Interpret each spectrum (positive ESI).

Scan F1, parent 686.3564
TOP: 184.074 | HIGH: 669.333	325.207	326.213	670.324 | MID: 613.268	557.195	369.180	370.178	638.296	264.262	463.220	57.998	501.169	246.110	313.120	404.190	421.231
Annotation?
Tentative composition C34H58NO9P2+. A better scan would help confirm this. (p = 0.78). tR 8.6 min.
Annotated peaks: 184.074 C5H15NO4P+; 246.110 C7H21NO6P+; 369.180 C19H30O5P+; 463.220 C18H41O9P2+; 501.169 C22H33NO8P2+•; 613.268 C30H47O9P2+ (loss of C4H11N); 638.296 C32H50NO8P2+ (loss of C2H8O); 669.333 C34H55O9P2+ (loss of NH3); 670.324 C33H54NO9P2+ (loss of CH4)

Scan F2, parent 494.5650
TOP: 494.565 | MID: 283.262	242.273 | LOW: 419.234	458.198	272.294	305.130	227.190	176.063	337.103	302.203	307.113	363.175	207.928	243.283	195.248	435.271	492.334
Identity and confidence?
Tentative composition C34H72N+. tR 8.8 min.

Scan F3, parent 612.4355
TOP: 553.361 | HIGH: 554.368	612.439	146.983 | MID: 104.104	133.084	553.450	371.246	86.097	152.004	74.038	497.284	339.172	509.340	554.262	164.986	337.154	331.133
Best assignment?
Losses from the precursor: C3H9N to 553.361. Small ions: 86.097 C5H12N+. tR 8.9 min.

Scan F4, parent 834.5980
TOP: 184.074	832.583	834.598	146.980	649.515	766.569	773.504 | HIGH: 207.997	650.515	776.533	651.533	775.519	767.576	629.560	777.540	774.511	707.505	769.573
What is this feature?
Tentatively the lipid PC 40:6 (C48H84NO8P, [M+H]+). A better scan would help confirm this. (p = 0.68). tR 9.0 min.
Annotated peaks: 184.074 C5H15NO4P+; 629.560 C38H78O4P+; 707.505 C41H72O7P+; 766.569 C44H81NO7P+ (loss of C4H4O); 769.573 C44H82O8P+ (loss of C4H3N); 776.533 C45H77O8P+•; 777.540 C45H78O8P+ (loss of C3H7N); 834.598 precursor

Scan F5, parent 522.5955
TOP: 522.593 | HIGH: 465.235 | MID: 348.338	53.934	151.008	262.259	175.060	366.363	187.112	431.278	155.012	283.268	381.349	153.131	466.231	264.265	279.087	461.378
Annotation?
Tentative composition C36H76N+. A better scan would help confirm this. Some main peaks are unassigned, so the spectrum may be mixed. tR 9.1 min.

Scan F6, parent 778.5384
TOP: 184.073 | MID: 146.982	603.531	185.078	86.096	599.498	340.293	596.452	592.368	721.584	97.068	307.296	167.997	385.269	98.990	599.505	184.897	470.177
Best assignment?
Ion C44H77NO8P+, likely [M+H]+ of C44H76NO8P; structure open. Class: Glycerophospholipids. (p = 0.78). tR 9.3 min.
Annotated peaks: 86.096 C5H12N+; 184.073 C5H15NO4P+; 385.269 C18H42O6P+; 599.505 C39H67O4+; 603.531 C39H71O4+

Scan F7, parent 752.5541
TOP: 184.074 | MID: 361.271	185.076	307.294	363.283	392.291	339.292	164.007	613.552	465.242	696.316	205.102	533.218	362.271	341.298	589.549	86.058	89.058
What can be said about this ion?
Tentative composition C43H79NO7P+. (p = 0.57). tR 9.3 min.
Annotated peaks: 184.074 C5H15NO4P+; 205.102 C16H13+; 339.292 C24H37N+•; 362.271 C22H36NO3+; 392.291 C20H43NO4P+; 613.552 C41H73O3+

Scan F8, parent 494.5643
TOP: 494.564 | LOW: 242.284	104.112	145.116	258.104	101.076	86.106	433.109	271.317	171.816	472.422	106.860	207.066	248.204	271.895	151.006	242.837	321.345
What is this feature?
Tentative composition C34H72N+. tR 9.3 min.

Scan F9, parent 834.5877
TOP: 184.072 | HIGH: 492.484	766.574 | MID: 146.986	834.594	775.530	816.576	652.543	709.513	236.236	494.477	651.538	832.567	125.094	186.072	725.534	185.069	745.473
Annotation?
Losses from the precursor: H2O to 816.576. tR 9.6 min.

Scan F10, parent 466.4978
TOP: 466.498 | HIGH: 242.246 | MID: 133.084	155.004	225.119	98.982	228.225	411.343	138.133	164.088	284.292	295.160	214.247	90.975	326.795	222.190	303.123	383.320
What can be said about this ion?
Tentative composition C31H64NO+. Some main peaks are unassigned, so the spectrum may be mixed. tR 9.8 min.

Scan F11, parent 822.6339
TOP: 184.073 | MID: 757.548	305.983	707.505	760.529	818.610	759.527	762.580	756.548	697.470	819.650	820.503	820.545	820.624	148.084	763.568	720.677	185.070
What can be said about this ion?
Probably PC O-40:5, C48H88NO7P, as [M+H]+. (p = 0.74). tR 9.8 min.
Annotated peaks: 184.073 C5H15NO4P+; 707.505 C41H72O7P+; 762.580 C45H81NO6P+ (loss of C3H8O); 763.568 C45H80O7P+ (loss of C3H9N)

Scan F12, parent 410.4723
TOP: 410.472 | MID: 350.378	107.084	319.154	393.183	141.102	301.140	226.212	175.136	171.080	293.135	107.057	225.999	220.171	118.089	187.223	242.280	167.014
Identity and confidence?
Tentative composition C28H60N+. A better scan would help confirm this. tR 9.8 min.

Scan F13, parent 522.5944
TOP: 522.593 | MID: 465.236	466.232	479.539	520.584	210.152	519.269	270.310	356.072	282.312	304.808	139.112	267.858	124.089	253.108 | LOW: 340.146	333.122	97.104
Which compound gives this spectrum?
Tentative composition C36H76N+. A better scan would help confirm this. tR 9.8 min.

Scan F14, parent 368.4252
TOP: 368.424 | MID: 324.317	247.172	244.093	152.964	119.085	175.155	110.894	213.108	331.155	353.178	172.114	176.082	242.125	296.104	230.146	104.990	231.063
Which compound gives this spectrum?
Tentative composition C25H54N+. A better scan would help confirm this. tR 9.9 min.

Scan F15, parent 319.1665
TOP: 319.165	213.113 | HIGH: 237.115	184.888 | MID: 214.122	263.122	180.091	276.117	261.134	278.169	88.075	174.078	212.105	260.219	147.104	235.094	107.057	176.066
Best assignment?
Small ions: 88.075 C4H10NO+. tR 9.9 min.

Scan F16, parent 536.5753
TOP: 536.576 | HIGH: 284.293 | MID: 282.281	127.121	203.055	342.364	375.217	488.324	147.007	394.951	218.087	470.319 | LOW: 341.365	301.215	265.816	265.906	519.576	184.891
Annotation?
Tentative composition C36H74NO+. tR 10.0 min.

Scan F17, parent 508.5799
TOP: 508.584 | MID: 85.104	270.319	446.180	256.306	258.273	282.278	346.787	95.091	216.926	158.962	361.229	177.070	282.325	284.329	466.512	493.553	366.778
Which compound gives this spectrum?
Tentative composition C35H74N+. A better scan would help confirm this. tR 10.0 min.

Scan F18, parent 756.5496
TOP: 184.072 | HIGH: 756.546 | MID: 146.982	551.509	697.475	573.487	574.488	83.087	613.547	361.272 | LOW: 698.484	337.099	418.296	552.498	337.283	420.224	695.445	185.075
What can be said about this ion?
Probably PC 34:3, C42H78NO8P, as [M+H]+. (p = 0.76). tR 10.1 min.
Annotated peaks: 184.072 C5H15NO4P+; 361.272 C23H37O3+; 418.296 C25H40NO4+; 551.509 C38H65NO+•; 552.498 C34H66NO4+; 573.487 C37H65O4+; 697.475 C39H70O8P+ (loss of C3H9N); 756.546 precursor

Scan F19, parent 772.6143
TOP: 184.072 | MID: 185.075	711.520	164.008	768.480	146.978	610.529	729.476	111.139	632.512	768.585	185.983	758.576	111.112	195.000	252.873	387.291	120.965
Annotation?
Ion C44H87NO7P+, likely [M+H]+ of C44H86NO7P; structure open. Class: Glycerophospholipids. A better scan would help confirm this. (p = 0.82). tR 10.4 min.
Annotated peaks: 184.072 C5H15NO4P+; 387.291 C25H39O3+; 610.529 C37H73NO3P+

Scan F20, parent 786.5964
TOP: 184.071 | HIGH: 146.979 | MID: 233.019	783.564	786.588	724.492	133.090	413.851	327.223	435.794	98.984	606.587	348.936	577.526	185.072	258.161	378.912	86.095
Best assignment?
Tentative composition C44H85NO8P+. tR 10.6 min.

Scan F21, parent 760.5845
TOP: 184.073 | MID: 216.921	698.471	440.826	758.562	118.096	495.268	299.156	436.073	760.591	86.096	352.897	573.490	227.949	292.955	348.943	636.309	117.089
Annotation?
Probably PC 34:1, C42H82NO8P, as [M+H]+. tR 10.9 min.

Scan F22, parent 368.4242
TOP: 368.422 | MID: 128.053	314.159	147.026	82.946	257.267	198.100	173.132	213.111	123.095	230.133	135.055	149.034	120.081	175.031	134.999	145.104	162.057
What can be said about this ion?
Tentative composition C25H54N+. A better scan would help confirm this. tR 11.1 min.

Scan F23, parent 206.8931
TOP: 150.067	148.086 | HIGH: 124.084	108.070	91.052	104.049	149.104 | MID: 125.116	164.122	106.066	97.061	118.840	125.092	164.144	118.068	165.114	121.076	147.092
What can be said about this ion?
Unknown. tR 11.3 min.

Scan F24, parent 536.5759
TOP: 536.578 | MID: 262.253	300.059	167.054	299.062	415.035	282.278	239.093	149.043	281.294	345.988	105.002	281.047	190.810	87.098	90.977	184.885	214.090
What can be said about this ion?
Tentative composition C36H74NO+. tR 11.4 min.

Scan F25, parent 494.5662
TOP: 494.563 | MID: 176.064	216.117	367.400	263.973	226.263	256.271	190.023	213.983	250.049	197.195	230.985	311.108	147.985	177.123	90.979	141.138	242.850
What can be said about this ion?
Tentative composition C34H72N+. tR 11.4 min.

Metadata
Species: Homo sapiens
MS platform: maXis
Method: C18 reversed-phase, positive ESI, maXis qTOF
Material: sputum
Title: Cross Sectional CF Sputum Samples
Tags: cystic fibrosis, sputum
Repository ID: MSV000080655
